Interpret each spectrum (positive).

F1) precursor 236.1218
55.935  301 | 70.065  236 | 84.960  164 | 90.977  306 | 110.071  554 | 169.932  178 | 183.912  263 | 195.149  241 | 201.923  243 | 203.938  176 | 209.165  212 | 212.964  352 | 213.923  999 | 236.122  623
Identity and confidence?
Small ions: 110.071 C5H8N3+, 70.065 C4H8N+. It comes off at 23 s.

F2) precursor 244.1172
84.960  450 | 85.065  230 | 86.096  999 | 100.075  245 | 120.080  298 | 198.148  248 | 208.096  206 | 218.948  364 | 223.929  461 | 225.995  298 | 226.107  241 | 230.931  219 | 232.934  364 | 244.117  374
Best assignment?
Mass differences fit H2O to 226.107, 2 H2O to 208.096. Small ions: 120.080 C8H10N+, 86.096 C5H12N+, 85.065 C5H9O+. It comes off at 239 s.

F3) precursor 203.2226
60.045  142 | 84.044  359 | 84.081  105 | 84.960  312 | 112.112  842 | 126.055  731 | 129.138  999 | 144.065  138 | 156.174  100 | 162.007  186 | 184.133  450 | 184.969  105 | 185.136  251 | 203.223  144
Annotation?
[M+H]+ of C10H26N4; a weak lead is Spermine, NCCCNCCCCNCCCN or something close to it. Some main peaks are unassigned, so the spectrum may be mixed. It comes off at 159 s.

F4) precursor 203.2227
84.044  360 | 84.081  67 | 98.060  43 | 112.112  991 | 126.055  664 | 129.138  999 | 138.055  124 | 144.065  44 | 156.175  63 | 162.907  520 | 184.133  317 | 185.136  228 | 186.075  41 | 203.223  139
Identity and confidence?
Tentatively Spermine, NCCCNCCCCNCCCN (C10H26N4, [M+H]+). Some main peaks are unassigned, so the spectrum may be mixed. It comes off at 524 s.

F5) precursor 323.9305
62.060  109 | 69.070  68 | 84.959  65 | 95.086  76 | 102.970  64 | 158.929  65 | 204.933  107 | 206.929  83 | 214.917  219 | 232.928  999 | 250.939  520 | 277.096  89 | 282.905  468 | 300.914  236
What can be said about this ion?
Reads as inorganic or metal-containing ion. Estimated probability 0.80. It comes off at 340 s.

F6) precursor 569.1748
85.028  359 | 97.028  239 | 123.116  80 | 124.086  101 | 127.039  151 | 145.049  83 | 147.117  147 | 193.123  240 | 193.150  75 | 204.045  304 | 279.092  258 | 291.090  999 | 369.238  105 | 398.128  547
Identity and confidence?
Likely formula C25H28N8O4S2 ([M+H]+, ion C25H29N8O4S2+). Likely class: Benzene and substituted derivatives. Estimated probability 0.86. It comes off at 227 s.
Structure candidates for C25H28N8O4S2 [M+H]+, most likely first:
  Cc1cc(C)nc(NS(=O)(=O)c2ccc(NCNc3ccc(S(=O)(=O)Nc4nc(C)cc(C)n4)cc3)cc2)n1 (in silico) 0.19
  Cc1cc(NS(=O)(=O)c2ccc(NCNc3ccc(S(=O)(=O)Nc4cc(C)nc(C)n4)cc3)cc2)nc(C)n1 (in silico) 0.03
  other 0.78
Annotated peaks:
  m/z 398.128 C19H20N5O3S+
  m/z 147.117 C11H15+
  m/z 145.049 C6H9O4+
  m/z 127.039 C6H7O3+
  m/z 124.086 C6H10N3+
  m/z 123.116 C9H15+
  m/z 97.028 C5H5O2+
  m/z 85.028 C4H5O2+

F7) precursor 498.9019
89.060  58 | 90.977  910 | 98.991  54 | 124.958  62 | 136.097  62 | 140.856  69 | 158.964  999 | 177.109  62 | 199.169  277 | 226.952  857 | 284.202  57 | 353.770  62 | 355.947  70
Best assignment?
Probably not a sample metabolite as such: salt cluster ion, C7H3O10F6Na6+. Estimated probability 0.96. It comes off at 429 s.

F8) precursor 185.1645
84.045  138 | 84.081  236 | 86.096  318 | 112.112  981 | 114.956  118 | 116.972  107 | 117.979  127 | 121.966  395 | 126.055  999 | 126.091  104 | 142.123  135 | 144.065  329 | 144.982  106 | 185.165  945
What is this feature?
Ion formula C10H21N2O+; adduct and structure open. It comes off at 568 s.

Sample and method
Mass spectrometer: Q Exactive
Study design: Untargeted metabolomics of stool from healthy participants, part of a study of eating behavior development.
Method: C18 RP-UHPLC, Q Exactive, positive mode
Run type: blank
Study: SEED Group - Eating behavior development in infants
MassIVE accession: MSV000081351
